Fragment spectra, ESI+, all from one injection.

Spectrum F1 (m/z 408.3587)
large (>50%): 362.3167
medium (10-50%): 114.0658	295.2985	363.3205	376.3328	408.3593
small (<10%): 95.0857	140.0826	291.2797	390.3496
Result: Tentative composition C24H46N3O2+. This scan alone may not settle the call. Eluted at 503 s.
Fragment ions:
- 114.0658: C4H8N3O+
- 291.2797: C19H35N2+ (C5H11NO2 lost)
- 362.3167: C22H40N3O+ (C2H6O lost)
- 376.3328: C23H42N3O+ (CH4O lost)
- 390.3496: C24H44N3O+ (H2O lost)

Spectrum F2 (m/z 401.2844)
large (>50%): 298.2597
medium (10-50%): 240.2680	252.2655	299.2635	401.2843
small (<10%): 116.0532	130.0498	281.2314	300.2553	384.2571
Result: C21H41N2O3S+; most likely C21H40N2O3S as [M+H]+. No structure assigned. Eluted at 503 s.

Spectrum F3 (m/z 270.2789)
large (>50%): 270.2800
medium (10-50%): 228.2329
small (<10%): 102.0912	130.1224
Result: C17H36NO+; most likely C17H35NO as [M+H]+. No structure assigned. Eluted at 514 s.
Structure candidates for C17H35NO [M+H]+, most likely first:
- N-(propan-2-yl)tetradecanamide, CCCCCCCCCCCCCC(=O)NC(C)C, p=0.22
- Capsi-amide, CC(=O)NCCCCCCCCCCCCC(C)C, p=0.08
- 12-methyl-N-propan-2-yltridecanamide, CC(C)CCCCCCCCCCC(=O)NC(C)C, p=0.07
- none of these, p=0.63
Fragment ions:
- 102.0912: C5H12NO+ (C12H24 lost)
- 130.1224: C7H16NO+ (C10H20 lost)
- 228.2329: C14H30NO+ (C3H6 lost)
- 270.2800: precursor

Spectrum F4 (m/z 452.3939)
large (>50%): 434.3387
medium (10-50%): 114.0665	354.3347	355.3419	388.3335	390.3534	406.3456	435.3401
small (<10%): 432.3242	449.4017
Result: Tentative composition C24H54NO6+. This scan alone may not settle the call. Some main peaks are unassigned, so the spectrum may be mixed. Eluted at 515 s.

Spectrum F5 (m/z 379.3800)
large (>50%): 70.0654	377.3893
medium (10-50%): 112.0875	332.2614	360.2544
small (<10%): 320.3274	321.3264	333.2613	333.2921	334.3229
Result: By mass alone: 112.0875 C5H10N3+, 70.0654 C4H8N+. Possible markers: 70.0654 (proline immonium). Formula: undetermined. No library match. Eluted at 517 s.

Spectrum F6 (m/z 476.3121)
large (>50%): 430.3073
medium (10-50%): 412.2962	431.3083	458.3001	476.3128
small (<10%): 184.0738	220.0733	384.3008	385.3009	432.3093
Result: Losses from the precursor: CH2O2 to 430.3073, CH2O2 + H2O to 412.2962. Formula: undetermined. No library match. Eluted at 519 s.

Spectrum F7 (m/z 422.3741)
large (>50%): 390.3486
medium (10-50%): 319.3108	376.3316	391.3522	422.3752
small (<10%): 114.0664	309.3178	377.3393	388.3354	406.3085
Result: Losses from the precursor: CH4O to 390.3486, C2H6O to 376.3316. By mass alone: 114.0664 C4H8N3O+. Formula: undetermined. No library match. Eluted at 524 s.

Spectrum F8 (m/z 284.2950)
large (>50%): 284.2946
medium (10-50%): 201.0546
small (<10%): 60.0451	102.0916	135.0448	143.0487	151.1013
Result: Tentative composition C18H38NO+. Eluted at 538 s.

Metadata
Source given for the study: food metagenome
Acquired on: maXis
Method: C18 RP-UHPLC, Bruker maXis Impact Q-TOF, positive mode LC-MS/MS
Extract: ethanol
Material: food and beverage
Study: Global Foodomics dataset 3500
Keywords: food
